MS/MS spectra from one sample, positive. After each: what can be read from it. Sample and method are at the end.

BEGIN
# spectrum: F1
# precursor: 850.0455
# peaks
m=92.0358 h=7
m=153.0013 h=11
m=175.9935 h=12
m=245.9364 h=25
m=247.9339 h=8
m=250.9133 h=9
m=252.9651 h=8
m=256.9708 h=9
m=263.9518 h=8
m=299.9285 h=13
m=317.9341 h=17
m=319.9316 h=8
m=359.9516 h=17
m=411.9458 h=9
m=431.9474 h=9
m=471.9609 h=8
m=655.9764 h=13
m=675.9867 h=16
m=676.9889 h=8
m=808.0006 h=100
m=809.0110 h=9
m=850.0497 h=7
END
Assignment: Neutral losses: C3H6 to 808.0006. RT = 9.4 min

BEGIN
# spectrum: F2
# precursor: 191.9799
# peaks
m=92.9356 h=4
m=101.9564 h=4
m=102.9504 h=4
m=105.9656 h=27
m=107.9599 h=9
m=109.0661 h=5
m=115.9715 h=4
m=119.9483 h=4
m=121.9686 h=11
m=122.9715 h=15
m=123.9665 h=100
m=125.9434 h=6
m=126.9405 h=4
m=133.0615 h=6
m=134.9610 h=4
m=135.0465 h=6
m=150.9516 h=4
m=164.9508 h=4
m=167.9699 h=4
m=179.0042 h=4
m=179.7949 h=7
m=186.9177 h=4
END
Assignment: Candidate ion formulas, none certain: C5H6NO3S2+ (score 0.17, explains 34%). RT = 9.2 min

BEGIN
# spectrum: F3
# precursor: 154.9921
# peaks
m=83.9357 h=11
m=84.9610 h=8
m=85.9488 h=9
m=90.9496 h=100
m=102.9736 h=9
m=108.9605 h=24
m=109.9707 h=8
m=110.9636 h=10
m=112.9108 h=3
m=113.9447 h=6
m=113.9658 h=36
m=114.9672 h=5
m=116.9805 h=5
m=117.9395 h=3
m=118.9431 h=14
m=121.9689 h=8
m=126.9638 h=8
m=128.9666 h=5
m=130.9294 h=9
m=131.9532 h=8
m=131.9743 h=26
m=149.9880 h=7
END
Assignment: Likely inorganic or metal-containing ion. RT = 9.0 min

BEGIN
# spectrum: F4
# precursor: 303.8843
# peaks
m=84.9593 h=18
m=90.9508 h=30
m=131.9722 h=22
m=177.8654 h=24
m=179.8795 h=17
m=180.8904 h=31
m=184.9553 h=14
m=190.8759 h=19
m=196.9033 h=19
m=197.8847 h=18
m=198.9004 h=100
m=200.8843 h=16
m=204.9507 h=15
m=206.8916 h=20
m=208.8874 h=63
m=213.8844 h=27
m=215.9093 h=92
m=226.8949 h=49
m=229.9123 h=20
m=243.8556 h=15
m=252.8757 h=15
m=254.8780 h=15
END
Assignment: Candidate ion formulas, none certain: C4H5Cl2KNO6S+ (score 0.63, explains 67%). If right, neutral C4H5Cl2NO6S, [M+K]+. Assuming C4H5Cl2KNO6S+: fragments: 198.9004 C4HCl2O3S+, 84.9593 CH3Cl2+. RT = 9.7 min

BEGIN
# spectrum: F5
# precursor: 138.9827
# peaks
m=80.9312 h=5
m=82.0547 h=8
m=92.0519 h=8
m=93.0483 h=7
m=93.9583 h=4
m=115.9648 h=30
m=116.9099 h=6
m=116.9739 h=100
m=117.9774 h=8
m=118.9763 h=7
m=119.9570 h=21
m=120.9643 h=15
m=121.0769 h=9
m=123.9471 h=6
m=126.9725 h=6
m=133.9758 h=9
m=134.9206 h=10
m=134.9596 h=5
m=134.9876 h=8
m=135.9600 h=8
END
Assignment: Likely inorganic or metal-containing ion. This scan alone may not settle the call. RT = 8.9 min

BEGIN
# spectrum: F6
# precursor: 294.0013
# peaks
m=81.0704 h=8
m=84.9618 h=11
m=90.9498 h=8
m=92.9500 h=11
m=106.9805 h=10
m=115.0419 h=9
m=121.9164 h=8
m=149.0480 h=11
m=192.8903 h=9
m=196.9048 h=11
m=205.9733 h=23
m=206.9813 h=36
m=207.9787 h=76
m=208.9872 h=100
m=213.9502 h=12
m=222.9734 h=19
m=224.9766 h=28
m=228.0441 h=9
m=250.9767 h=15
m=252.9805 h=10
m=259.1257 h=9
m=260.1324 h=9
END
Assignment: Candidate ion formulas, none certain: C11H8N3O3S2+ (score 0.31, explains 62%). RT = 9.4 min

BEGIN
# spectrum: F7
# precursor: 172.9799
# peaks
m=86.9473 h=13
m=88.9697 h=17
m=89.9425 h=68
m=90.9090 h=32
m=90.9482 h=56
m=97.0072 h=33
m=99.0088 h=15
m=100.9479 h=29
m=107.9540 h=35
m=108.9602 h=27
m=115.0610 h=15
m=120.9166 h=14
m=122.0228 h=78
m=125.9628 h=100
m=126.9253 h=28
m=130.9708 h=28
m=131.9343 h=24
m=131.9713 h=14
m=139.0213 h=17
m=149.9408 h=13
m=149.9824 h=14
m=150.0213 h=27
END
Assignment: Neutral losses: C2H2O to 130.9708. RT = 9.7 min

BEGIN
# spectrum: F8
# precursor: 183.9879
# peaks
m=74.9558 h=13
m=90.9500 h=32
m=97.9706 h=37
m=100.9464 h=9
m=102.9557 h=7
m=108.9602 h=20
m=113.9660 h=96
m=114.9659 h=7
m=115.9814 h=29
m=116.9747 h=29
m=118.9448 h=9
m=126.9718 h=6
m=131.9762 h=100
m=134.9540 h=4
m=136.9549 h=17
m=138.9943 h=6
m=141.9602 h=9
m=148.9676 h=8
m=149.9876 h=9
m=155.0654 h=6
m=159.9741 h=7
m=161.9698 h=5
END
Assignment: Likely inorganic or metal-containing ion. RT = 9.7 min

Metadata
Organisms in the study include: Mus musculus, Leishmania major
MS platform: maXis
Study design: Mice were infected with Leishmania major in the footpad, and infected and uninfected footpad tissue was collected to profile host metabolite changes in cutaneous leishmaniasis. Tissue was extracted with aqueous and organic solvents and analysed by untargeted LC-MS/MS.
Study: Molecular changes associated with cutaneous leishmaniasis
